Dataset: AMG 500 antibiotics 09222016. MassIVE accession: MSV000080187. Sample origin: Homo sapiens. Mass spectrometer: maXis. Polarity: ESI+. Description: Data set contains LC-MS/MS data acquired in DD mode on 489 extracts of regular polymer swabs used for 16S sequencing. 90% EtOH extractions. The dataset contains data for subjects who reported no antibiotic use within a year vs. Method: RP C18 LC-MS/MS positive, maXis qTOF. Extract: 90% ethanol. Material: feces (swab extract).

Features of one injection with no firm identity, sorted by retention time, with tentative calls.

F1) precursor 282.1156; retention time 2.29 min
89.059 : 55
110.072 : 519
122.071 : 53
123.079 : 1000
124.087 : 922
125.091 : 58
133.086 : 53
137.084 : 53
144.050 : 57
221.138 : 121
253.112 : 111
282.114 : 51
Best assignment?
Low-mass fragments fit 124.087 C6H10N3+, 110.072 C5H8N3+, 89.059 C4H9O2+. Often a marker: 110.072 (histidine immonium); isomers are possible.

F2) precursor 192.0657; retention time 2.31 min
128.049 : 145 "C9H6N+"
132.046 : 155
146.061 : 1000 "C9H8NO+"
174.054 : 210
192.066 : 70 "precursor"
What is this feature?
Tentative composition C10H10NO3+. The call may need more than this one scan. Estimated probability 0.73.
Ranked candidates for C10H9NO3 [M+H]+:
- 49% (2-oxo-2,3-dihydro-1H-indol-3-yl)acetic acid, O=C(O)CC1C(O)=Nc2ccccc21
- 51% none of these

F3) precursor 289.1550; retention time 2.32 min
86.096 : 88 "C5H12N+"
91.053 : 39
93.070 : 59 "C7H9+"
103.054 : 38 "C8H7+"
110.061 : 32 "C6H8NO+"
121.065 : 359 "C8H9O+"
122.069 : 83
129.103 : 53 "C6H13N2O+"
143.120 : 48
157.098 : 36 "C7H13N2O2+"
169.098 : 440 "C8H13N2O2+"
170.105 : 36
287.175 : 30
289.154 : 1000 "precursor"
Annotation?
Likely formula C16H20N2O3 ([M+H]+, ion C16H21N2O3+). Estimated probability 0.88.

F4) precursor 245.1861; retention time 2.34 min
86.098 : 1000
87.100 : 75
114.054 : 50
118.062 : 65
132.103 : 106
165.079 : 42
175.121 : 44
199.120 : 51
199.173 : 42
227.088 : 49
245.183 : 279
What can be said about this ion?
Likely formula C12H24N2O3 ([M+H]+, ion C12H25N2O3+).

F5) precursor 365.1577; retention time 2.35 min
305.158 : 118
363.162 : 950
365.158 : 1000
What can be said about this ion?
Tentative composition C14H30KO8+. Another ion of the same compound would help confirm this.

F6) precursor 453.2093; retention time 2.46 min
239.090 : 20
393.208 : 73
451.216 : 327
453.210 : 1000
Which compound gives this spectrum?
Tentative composition C18H38KO10+. Another ion of the same compound would help confirm this.

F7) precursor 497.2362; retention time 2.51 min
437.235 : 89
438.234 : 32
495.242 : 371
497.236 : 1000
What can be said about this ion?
The ion is C20H42KO11+. Another ion of the same compound would help confirm this.

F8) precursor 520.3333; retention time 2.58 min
87.044 : 90 "C4H7O2+"
89.061 : 711 "C4H9O2+ (*CCOCCO)"
133.086 : 1000 "C6H13O3+ (*CCOCCOCCO)"
175.098 : 72
177.114 : 458
221.137 : 91
265.168 : 62
283.175 : 70 "C12H27O7+ (*OCCOCCOCCOCCOCCOCCO)"
309.190 : 56
327.206 : 46
459.277 : 83
503.309 : 621 "C22H47O12+"
504.307 : 117
518.253 : 69
Identity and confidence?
Likely undecaethylene glycol, OCCOCCOCCOCCOCCOCCOCCOCCOCCOCCOCCO (C22H46O12, [M+NH4]+). A better scan would help confirm this. Estimated probability 0.78.
Ranked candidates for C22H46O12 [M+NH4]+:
- 78% undecaethylene glycol, OCCOCCOCCOCCOCCOCCOCCOCCOCCOCCOCCO
- 22% none of these

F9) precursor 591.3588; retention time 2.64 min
87.045 : 224
89.060 : 790 "C4H9O2+ (*CCOCCO)"
90.063 : 87
131.068 : 45
133.087 : 1000 "C6H13O3+ (*CCOCCOCCO)"
134.089 : 80
155.073 : 47
175.095 : 55
177.113 : 528 "C8H17O4+ (*CCOCCOCCOCCO)"
178.113 : 61
221.144 : 82
223.148 : 43 "C17H19+"
265.163 : 71
547.333 : 61 "C24H51O13+"
What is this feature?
Likely HO-PEG13-OH, OCCOCCOCCOCCOCCOCCOCCOCCOCCOCCOCCOCCOCCO (C26H54O14, [M+H]+). A better scan would help confirm this. Estimated probability 0.87.
Ranked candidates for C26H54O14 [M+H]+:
- 87% HO-PEG13-OH, OCCOCCOCCOCCOCCOCCOCCOCCOCCOCCOCCOCCOCCO
- 13% none of these

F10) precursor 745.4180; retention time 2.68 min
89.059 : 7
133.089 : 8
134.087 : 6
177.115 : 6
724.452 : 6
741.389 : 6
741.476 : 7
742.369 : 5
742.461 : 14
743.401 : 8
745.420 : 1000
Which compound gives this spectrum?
Tentative composition C32H66NaO17+. A better scan would help confirm this.

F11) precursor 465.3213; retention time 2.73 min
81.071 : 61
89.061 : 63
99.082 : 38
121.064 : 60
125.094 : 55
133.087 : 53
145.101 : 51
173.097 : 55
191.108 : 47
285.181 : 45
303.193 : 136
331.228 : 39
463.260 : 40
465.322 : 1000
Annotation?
Likely formula C27H44O6 ([M+H]+, ion C27H45O6+).

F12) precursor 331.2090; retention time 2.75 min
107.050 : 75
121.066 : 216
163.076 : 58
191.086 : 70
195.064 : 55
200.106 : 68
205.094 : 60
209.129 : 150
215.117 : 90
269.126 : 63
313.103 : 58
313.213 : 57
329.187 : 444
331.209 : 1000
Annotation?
Tentative composition C15H32NaO6+. Another ion of the same compound would help confirm this.

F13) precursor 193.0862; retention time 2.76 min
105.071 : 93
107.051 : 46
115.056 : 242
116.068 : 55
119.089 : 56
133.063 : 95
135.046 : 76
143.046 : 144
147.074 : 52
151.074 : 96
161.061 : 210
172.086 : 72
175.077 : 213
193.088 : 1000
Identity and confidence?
Mass differences fit H2O to 175.077, CH4O to 161.061. Low-mass fragments fit 105.071 C8H9+.

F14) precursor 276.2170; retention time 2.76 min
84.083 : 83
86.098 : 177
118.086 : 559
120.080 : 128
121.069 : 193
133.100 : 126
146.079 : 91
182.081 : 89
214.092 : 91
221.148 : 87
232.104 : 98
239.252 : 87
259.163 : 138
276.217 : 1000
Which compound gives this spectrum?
Tentative composition C14H30NO4+.

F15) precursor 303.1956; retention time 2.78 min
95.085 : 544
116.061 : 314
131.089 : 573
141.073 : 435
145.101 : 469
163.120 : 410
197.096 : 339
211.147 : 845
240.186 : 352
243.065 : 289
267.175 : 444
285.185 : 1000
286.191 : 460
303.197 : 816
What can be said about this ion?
The ion is C19H27O3+.
